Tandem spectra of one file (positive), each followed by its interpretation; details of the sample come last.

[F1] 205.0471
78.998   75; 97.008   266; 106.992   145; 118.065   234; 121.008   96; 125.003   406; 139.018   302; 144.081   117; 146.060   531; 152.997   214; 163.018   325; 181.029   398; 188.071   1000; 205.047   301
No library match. Formula: undetermined. Observed at 70 s.

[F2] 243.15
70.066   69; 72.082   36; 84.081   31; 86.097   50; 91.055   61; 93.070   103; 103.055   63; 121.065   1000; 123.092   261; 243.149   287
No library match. Formula: undetermined. Low-mass fragments fit 123.092 C7H11N2+, 121.065 C8H9O+, 103.055 C8H7+, 93.070 C7H9+, 91.055 C7H7+. Observed at 79 s.

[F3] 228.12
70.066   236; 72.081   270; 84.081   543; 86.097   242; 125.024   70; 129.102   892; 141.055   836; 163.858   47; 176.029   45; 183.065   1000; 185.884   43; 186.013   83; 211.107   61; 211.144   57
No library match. Formula: undetermined. Low-mass fragments fit 86.097 C5H12N+, 84.081 C5H10N+. Possible markers: 86.097 (leucine or isoleucine immonium), 84.081 (lysine or pipecolate immonium). Observed at 70 s.

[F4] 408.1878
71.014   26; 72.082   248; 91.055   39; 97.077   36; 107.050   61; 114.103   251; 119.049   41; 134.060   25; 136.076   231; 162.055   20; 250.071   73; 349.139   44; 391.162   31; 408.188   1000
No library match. Formula: undetermined. Low-mass fragments fit 136.076 C8H10NO+, 114.103 C5H12N3+, 107.050 C7H7O+, 97.077 C5H9N2+, 91.055 C7H7+. Possible markers: 136.076 (tyrosine immonium), 91.055 (benzyl or tropylium). Observed at 75 s.

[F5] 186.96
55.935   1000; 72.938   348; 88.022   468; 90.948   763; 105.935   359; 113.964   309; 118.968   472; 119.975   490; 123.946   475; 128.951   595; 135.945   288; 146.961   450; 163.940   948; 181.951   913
Reads as inorganic or metal-containing ion. Observed at 73 s.

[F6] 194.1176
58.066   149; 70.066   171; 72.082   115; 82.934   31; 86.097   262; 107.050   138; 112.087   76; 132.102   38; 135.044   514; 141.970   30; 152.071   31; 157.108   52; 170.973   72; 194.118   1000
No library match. Formula: undetermined. Low-mass fragments fit 152.071 C8H10NO2+, 107.050 C7H7O+, 86.097 C5H12N+. Possible markers: 86.097 (leucine or isoleucine immonium). Observed at 78 s.

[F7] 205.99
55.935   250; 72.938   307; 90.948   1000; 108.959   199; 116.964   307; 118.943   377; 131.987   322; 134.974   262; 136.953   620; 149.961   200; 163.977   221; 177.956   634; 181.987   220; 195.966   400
Reads as inorganic or metal-containing ion. Observed at 79 s.

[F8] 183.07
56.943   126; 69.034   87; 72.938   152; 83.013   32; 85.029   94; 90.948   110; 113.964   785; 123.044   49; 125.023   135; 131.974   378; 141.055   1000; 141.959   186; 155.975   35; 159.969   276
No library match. Formula: undetermined. Observed at 77 s.

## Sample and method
Organism: Alternaria alternata
Instrument: Q Exactive Plus
Preparation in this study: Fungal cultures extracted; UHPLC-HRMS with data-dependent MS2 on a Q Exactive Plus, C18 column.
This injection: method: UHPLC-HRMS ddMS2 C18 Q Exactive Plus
Study: environmental fungi dataset 01
Keywords: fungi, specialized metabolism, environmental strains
